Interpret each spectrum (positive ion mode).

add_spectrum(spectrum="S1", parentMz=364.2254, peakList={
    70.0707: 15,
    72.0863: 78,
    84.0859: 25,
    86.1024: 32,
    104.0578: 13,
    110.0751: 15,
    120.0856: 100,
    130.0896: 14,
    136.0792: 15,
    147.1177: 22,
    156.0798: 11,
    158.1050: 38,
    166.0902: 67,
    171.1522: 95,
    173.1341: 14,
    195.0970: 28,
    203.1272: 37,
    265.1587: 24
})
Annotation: Ion formula probably C19H30N3O4+. Some main peaks are unassigned, so the spectrum may be mixed. Retention 3.5 min.

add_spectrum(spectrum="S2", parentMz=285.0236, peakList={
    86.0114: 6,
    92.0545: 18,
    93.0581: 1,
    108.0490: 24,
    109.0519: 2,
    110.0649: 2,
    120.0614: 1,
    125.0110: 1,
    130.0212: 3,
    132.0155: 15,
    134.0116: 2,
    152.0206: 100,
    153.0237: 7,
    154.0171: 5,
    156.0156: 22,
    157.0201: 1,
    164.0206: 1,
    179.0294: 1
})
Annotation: Ion formula probably C10H10ClN4O2S+. Some main peaks are unassigned, so the spectrum may be mixed. Retention 3.5 min.

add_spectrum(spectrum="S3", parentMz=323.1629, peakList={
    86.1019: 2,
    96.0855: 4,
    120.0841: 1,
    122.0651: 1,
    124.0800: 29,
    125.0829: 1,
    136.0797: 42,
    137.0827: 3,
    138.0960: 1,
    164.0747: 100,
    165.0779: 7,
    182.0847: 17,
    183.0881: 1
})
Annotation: Composition C16H23N2O5+; not identified further. This scan alone may not settle the call. Some main peaks are unassigned, so the spectrum may be mixed. Retention 3.5 min.

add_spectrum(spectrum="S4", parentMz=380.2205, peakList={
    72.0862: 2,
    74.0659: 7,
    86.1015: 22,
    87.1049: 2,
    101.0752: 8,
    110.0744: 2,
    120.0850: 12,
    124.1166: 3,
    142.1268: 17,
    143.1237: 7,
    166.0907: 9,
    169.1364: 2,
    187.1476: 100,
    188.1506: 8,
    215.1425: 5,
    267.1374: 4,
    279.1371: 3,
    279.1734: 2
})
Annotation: Composition C19H30N3O5+; not identified further. This scan alone may not settle the call. Retention 3.5 min.

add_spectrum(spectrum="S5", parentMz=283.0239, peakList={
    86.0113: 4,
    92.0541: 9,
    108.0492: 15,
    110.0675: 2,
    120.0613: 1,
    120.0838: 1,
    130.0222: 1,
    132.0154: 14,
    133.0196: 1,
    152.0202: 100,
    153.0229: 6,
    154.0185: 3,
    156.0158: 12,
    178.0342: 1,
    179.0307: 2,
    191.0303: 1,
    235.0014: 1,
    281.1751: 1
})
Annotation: Candidate ion formulas, none certain: C7H11N2O8S+ (score 0.13, explains 65%). Retention 3.5 min.

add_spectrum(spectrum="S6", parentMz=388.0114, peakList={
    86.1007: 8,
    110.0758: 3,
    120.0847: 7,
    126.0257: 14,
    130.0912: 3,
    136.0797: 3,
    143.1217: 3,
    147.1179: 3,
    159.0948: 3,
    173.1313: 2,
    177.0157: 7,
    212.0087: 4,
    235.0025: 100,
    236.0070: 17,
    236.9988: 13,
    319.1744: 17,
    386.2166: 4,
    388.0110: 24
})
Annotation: Candidate ion formulas, none certain: C15H16BrN3NaOS+ (score 0.11, explains 65%). Retention 3.5 min.

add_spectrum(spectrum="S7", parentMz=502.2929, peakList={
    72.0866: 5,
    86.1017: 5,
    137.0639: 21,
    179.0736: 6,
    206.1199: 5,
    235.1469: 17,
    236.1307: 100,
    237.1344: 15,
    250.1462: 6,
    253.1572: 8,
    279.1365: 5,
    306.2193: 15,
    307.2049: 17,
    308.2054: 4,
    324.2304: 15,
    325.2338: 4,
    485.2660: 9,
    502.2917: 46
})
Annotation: Ion formula probably C27H40N3O6+. Confidence 0.60. Retention 3.6 min.
Fragment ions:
  206.1199 = C12H16NO2+
  235.1469 = C13H19N2O2+
  236.1307 = C13H18NO3+
  250.1462 = C14H20NO3+
  253.1572 = C13H21N2O3+
  279.1365 = C14H19N2O4+
  306.2193 = C17H28N3O2+
  307.2049 = C17H27N2O3+
  324.2304 = C17H30N3O3+
  502.2917 = C27H40N3O6+ (precursor)
Structure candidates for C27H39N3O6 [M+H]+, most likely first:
  COc1cc(CCC(=O)NCCCN(CCCCN)C(=O)CCc2ccc(O)c(OC)c2)ccc1O (in silico), p=0.09
  COc1cc(CCC(=O)NCCCCNCCCNC(=O)CCc2ccc(O)c(OC)c2)ccc1O (in silico), p=0.04
  other, p=0.87

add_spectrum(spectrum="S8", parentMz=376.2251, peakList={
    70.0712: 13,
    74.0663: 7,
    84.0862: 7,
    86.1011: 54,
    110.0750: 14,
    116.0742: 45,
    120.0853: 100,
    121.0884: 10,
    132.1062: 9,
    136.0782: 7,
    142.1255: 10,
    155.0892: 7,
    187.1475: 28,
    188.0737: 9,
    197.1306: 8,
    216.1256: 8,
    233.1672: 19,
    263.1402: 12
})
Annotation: Composition C20H30N3O4+; not identified further. Some main peaks are unassigned, so the spectrum may be mixed. Retention 3.6 min.

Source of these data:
Organism: Mus musculus
Instrument: impact
Preparation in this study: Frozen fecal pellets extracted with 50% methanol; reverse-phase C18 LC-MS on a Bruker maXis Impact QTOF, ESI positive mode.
Run details: infection phase: post; health: healthy; material: feces; latitude and longitude as deposited: 32.84 N, 117.26 W; method: LC-MS C18 positive ESI, maXis Impact; extract: 50% methanol; treatment: uninfected control; time: day 14 post-infection
Tags: Chagas, fecal, Trypanosoma cruzi
